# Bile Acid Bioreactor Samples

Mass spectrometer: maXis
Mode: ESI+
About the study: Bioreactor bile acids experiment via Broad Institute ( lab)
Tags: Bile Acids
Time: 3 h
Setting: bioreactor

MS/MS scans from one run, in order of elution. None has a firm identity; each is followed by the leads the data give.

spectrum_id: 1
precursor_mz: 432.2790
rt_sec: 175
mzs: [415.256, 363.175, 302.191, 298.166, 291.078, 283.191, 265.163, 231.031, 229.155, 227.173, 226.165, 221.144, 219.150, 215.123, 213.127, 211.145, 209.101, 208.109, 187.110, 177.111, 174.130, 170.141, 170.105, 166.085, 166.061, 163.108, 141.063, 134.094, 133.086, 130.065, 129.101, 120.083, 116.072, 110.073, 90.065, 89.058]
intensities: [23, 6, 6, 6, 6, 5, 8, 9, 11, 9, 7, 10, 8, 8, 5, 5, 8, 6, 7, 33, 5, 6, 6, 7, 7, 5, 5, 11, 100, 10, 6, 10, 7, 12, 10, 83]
ann: ["C18H39O10+ loss of NH3", null, null, null, null, "C16H27O4+", null, null, null, null, null, null, null, null, "C15H17O+", null, "C8H17O6+", null, "C13H15O+", "C8H17O4+", null, null, null, "C9H12NO2+", null, null, null, null, "C6H13O3+", "C9H8N+", null, null, "C5H10NO2+", null, null, "C4H9O2+"]
Best ion formula, uncertain: C18H42NO10+. This scan alone may not settle the call.

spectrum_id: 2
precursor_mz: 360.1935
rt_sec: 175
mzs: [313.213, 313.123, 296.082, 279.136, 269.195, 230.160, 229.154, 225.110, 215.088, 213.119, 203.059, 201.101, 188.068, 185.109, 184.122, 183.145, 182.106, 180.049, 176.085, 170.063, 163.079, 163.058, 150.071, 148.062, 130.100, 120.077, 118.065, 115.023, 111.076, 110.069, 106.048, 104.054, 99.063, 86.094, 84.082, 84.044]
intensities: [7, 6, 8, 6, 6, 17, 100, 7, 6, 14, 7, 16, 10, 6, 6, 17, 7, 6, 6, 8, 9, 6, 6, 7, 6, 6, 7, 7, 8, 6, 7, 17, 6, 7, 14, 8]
ann: ["C16H29N2O4+ loss of HNS", null, null, "C11H23N2O4S+ loss of C5H7N", null, null, "C11H21N2O3+", "C12H17O4+", "C14H15S+", null, null, null, "C6H10N3O4+", null, null, null, null, "C9H10NOS+", "C6H14N3OS+", "C8H12NOS+", "C7H15O2S+", "C10H11S+", null, "C5H10NO4+", null, "C3H10N3O2+", "C8H8N+", null, null, null, "C3H8NO3+", "C4H10NS+", null, null, "C5H10N+", "C4H6NO+"]
Ion C16H30N3O4S+, likely [M+H]+ of C16H29N3O4S; structure open. This scan alone may not settle the call.
Chance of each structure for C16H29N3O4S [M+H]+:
  Met-Pro-Ile, CCC(C)C(NC(=O)C1CCCN1C(=O)C(N)CCSC)C(=O)O, p=0.21
  Met-Pro-Leu, CSCCC(N)C(=O)N1CCCC1C(=O)NC(CC(C)C)C(=O)O, p=0.17
  something else, p=0.62

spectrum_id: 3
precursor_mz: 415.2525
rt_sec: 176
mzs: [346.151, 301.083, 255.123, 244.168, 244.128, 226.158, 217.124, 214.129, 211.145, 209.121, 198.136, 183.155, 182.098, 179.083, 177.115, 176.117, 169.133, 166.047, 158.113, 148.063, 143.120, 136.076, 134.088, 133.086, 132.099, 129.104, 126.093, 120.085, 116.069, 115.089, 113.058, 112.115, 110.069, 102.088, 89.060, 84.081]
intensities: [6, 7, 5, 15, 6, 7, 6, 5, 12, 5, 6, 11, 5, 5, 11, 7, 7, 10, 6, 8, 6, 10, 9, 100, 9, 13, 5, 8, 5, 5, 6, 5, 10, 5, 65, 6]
By mass alone: 143.120 C7H15N2O+, 129.104 C6H13N2O+, 116.069 C5H10NO2+, 89.060 C4H9O2+, 84.081 C5H10N+. Possible markers: 89.060 (polyethylene glycol unit). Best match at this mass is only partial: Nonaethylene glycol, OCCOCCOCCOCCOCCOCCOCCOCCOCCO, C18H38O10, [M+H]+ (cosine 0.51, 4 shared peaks).

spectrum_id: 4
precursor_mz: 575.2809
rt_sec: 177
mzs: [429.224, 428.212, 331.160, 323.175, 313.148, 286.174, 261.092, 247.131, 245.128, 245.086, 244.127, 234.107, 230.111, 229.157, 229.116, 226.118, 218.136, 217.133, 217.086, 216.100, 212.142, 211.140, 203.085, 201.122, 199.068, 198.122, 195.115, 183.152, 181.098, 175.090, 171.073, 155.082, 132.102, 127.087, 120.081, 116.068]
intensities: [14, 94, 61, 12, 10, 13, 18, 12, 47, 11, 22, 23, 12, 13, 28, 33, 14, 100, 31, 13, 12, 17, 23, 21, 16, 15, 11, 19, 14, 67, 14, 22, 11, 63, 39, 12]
ann: ["C21H29N6O4+", null, null, null, null, null, null, null, "C14H17N2O2+", null, null, "C8H16N3O5+", null, null, null, "C10H16N3O3+", null, "C13H17N2O+", "C13H13O3+", null, "C15H18N+", "C6H19N4O4+", "C16H11+", "C9H17N2O3+", null, "C9H16N3O2+", null, null, "C9H13N2O2+", null, null, "C7H11N2O2+", "C6H14NO2+", "C6H11N2O+", "C8H10N+", null]
Ion C27H39N6O8+, likely [M+H]+ of C27H38N6O8; structure open.
Chance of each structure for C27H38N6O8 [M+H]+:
  CC(NC(=O)CNC(=O)C1CCCN1C(=O)C1CCCN1C(=O)C(N)Cc1ccccc1)C(=O)NC(CO)C(=O)O (in silico), p=0.14
  NC(=O)CCC(NC(=O)C1CCCN1C(=O)C1CCCN1C(=O)C(N)Cc1ccccc1)C(=O)NC(CO)C(=O)O, p=0.07
  something else, p=0.79

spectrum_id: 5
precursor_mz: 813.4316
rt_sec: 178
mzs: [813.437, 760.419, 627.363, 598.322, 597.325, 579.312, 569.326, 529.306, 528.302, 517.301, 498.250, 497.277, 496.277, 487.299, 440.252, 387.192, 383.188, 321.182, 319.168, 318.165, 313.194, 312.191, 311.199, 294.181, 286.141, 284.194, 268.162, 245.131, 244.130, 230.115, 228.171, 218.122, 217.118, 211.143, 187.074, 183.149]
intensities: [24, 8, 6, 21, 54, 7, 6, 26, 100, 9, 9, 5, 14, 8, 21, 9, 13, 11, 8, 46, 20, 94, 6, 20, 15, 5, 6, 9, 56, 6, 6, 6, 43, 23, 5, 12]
ann: ["C36H61N8O13+ (precursor)", null, null, null, null, null, null, null, null, null, null, null, null, null, null, null, null, null, null, null, null, null, null, null, null, null, "C8H22N5O5+", null, null, null, "C11H22N3O2+", null, null, null, null, "C10H19N2O+"]
Ion C36H61N8O13+, likely [M+H]+ of C36H60N8O13; structure open.

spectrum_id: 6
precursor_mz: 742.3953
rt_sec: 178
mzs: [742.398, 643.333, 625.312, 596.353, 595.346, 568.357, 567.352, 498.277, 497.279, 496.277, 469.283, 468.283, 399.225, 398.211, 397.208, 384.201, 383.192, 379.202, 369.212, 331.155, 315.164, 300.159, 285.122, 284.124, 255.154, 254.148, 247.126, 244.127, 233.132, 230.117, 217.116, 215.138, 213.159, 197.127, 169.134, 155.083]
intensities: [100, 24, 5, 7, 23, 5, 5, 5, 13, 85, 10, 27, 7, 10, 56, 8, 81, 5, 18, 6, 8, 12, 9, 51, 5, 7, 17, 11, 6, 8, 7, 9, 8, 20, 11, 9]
ann: ["C33H56N7O12+ (precursor)", "C28H47N6O11+ loss of C5H9NO", null, null, null, null, null, null, null, null, null, null, null, null, null, null, null, null, null, null, null, null, null, null, null, null, "C10H19N2O5+", null, "C18H17+", null, null, "C10H19N2O3+", "C11H21N2O2+", null, "C9H17N2O+", "C7H11N2O2+"]
Tentatively CCC(C)C(NC(=O)C(CCC(=O)O)NC(=O)CNC(=O)C1CCCN1C(=O)C(N)C(C)C)C(=O)NC(C(=O)NC(CCC(=O)O)C(=O)O)C(C)C or a related isomer (C33H55N7O12, [M+H]+).
Chance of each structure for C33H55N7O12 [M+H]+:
  CCC(C)C(NC(=O)C(CCC(=O)O)NC(=O)CNC(=O)C1CCCN1C(=O)C(N)C(C)C)C(=O)NC(C(=O)NC(CCC(=O)O)C(=O)O)C(C)C, p=0.61
  CC(C)CC(NC(=O)C(CCC(=O)O)NC(=O)CNC(=O)C1CCCN1C(=O)C(N)C(C)C)C(=O)NC(C(=O)NC(CCC(=O)O)C(=O)O)C(C)C (in silico), p=0.03
  something else, p=0.36

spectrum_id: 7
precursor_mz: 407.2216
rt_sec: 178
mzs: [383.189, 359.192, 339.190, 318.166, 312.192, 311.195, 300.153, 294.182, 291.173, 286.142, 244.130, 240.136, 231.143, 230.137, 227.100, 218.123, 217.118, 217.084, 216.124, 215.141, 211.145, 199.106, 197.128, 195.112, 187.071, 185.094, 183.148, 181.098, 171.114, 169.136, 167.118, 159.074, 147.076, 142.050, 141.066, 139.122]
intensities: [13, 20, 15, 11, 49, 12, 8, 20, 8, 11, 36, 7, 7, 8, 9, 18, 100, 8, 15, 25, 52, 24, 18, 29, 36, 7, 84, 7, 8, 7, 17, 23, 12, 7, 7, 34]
No confident match or formula.

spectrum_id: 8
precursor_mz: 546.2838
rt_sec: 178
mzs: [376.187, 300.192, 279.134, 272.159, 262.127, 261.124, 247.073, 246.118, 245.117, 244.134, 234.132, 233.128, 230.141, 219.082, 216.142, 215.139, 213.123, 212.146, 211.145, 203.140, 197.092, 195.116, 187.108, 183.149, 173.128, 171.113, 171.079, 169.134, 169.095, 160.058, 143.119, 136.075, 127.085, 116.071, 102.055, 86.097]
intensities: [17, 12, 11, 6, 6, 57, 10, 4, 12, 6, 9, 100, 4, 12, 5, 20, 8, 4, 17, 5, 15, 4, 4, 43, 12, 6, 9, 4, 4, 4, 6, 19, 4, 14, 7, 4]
By mass alone: 116.071 C5H10NO2+, 102.055 C4H8NO2+.

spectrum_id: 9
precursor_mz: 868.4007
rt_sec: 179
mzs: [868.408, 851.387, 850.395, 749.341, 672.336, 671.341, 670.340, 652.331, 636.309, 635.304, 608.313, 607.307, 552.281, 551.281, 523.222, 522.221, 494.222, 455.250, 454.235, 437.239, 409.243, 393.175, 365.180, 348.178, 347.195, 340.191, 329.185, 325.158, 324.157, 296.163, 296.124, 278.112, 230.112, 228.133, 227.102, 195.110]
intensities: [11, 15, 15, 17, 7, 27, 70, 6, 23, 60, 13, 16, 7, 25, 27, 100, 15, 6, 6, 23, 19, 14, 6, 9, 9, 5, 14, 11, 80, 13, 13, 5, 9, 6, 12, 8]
ann: ["C37H58N9O15+ (precursor)", "C37H55N8O15+ loss of NH3", "C37H56N9O14+ loss of H2O", null, null, null, null, null, null, null, null, null, null, null, null, null, null, null, null, null, null, null, null, null, null, null, null, null, null, null, null, null, null, null, null, null]
Best ion formula, uncertain: C37H58N9O15+.

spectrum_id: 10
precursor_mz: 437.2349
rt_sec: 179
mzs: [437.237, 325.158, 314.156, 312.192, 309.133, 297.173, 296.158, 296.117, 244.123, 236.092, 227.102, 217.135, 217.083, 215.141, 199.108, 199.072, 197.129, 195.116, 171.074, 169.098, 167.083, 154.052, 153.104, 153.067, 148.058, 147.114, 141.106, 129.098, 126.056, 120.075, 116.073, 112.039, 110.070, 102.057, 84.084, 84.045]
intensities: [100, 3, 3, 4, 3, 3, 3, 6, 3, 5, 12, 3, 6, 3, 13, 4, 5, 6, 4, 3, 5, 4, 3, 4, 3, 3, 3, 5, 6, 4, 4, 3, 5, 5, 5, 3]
Tentatively Nonaethylene glycol, OCCOCCOCCOCCOCCOCCOCCOCCOCCO (C18H38O10, [M+Na]+). This ion alone may not settle the call.

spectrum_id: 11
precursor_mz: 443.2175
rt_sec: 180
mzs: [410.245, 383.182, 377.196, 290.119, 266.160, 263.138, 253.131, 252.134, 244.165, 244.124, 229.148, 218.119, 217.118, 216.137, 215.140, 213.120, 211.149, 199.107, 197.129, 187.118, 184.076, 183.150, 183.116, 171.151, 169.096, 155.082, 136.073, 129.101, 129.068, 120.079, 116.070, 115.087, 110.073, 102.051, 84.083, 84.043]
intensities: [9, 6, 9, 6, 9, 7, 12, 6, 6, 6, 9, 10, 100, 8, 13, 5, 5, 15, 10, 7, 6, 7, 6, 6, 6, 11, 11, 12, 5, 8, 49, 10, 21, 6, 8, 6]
By mass alone: 171.151 C9H19N2O+, 116.070 C5H10NO2+, 115.087 C5H11N2O+. Tentative formulas, best first: C24H31N2O6+, score 0.20.

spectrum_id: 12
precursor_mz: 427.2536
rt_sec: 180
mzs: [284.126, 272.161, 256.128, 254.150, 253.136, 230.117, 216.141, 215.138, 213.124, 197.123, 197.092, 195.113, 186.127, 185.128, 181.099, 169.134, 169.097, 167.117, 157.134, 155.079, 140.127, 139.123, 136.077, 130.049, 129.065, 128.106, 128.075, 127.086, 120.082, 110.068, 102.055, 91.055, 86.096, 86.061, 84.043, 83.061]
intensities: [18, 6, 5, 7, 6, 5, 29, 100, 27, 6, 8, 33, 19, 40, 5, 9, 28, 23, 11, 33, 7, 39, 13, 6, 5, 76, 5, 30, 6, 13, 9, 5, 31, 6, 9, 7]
ann: [null, "C12H22N3O4+", "C11H18N3O4+", "C12H20N3O3+", null, "C14H16NO2+", null, "C10H19N2O3+", "C10H17N2O3+", "C5H17N4O4+", "C9H13N2O3+", "C10H15N2O2+", "C13H16N+", "C9H17N2O2+", null, "C9H17N2O+", "C8H13N2O2+", "C9H15N2O+", "C8H17N2O+", null, null, "C8H15N2+", "C8H10NO+", "C5H8NO3+", "C5H9N2O2+", null, null, "C6H11N2O+", "C8H10N+", null, "C4H8NO2+", "C7H7+", "C5H12N+", "C4H8NO+", null, "C4H7N2+"]
Ion C20H35N4O6+, likely [M+H]+ of C20H34N4O6; structure open. This scan alone may not settle the call.

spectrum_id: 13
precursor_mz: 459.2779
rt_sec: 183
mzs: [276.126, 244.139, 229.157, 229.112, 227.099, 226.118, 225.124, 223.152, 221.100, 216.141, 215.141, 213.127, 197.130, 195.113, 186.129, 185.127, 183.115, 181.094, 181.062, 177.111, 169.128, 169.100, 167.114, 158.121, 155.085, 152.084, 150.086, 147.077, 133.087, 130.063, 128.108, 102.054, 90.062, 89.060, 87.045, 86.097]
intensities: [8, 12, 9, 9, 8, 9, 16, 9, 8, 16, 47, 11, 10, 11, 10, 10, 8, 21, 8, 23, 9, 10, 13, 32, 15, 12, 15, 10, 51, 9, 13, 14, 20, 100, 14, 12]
By mass alone: 102.054 C4H8NO2+, 89.060 C4H9O2+, 87.045 C4H7O2+, 86.097 C5H12N+. Possible markers: 89.060 (polyethylene glycol unit).

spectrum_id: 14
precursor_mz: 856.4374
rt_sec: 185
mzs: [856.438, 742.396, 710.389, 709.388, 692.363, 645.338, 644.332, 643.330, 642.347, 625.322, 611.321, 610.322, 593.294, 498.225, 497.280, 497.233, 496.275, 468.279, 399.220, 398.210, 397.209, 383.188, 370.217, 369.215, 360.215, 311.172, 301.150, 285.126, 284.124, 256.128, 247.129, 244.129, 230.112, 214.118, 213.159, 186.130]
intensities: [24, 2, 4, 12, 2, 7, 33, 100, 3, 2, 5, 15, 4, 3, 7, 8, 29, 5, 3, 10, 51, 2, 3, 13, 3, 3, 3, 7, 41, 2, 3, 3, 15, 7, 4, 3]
Ion C37H62N9O14+, likely [M+H]+ of C37H61N9O14; structure open. Class: Carboxylic acids and derivatives.
Chance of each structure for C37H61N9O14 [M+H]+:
  CCC(C)C(NC(=O)C(CCC(=O)O)NC(=O)CNC(=O)C1CCCN1C(=O)C(NC(=O)C(N)CC(N)=O)C(C)C)C(=O)NC(C(=O)NC(CCC(=O)O)C(=O)O)C(C)C (in silico), p=0.07
  CC(C)CC(NC(=O)C(CCC(=O)O)NC(=O)CNC(=O)C1CCCN1C(=O)C(NC(=O)C(N)CC(N)=O)C(C)C)C(=O)NC(C(=O)NC(CCC(=O)O)C(=O)O)C(C)C (in silico), p=0.04
  something else, p=0.89

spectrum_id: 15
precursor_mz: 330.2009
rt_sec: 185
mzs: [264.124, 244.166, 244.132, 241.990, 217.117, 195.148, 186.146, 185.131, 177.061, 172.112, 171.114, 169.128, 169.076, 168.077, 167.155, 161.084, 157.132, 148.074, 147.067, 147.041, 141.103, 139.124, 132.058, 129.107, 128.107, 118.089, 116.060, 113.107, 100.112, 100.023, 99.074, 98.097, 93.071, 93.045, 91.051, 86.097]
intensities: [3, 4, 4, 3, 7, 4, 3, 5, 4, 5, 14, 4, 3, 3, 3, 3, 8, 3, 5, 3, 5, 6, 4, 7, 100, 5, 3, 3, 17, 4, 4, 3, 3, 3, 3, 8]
ann: [null, "C11H22N3O3+ loss of C4H6O2", null, null, "C9H17N2O4+", null, null, null, null, "C12H14N+", "C8H15N2O2+", null, null, null, null, null, "C8H17N2O+", null, null, null, "C7H13N2O+", "C8H15N2+", null, null, "C7H14NO+", null, null, null, "C6H14N+", null, null, null, null, null, null, "C5H12N+"]
Best ion formula, uncertain: C15H28N3O5+. This scan alone may not settle the call.

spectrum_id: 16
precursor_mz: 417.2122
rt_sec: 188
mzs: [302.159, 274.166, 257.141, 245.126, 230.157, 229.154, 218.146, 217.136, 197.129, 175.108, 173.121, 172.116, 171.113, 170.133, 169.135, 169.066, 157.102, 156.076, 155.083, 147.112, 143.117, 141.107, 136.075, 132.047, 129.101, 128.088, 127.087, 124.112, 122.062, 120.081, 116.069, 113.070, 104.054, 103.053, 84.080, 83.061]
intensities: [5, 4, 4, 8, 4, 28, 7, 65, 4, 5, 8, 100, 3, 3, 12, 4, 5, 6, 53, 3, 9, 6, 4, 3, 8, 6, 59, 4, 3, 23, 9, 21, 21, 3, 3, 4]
ann: [null, null, null, null, null, "C11H21N2O3+", null, null, null, "C7H15N2O3+", null, null, null, null, "C9H17N2O+", null, "C12H13+", "C6H10N3O2+", "C7H11N2O2+", null, "C7H15N2O+", null, null, null, "C6H13N2O+", null, "C6H11N2O+", "C8H14N+", null, "C8H10N+", null, "C5H9N2O+", null, null, null, null]
Ion C21H29N4O5+, likely [M+H]+ of C21H28N4O5; structure open. This scan alone may not settle the call.
Chance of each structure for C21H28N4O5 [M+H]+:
  NCC(=O)N1CCCC1C(=O)NC(Cc1ccccc1)C(=O)N1CCCC1C(=O)O (in silico), p=0.15
  something else, p=0.85
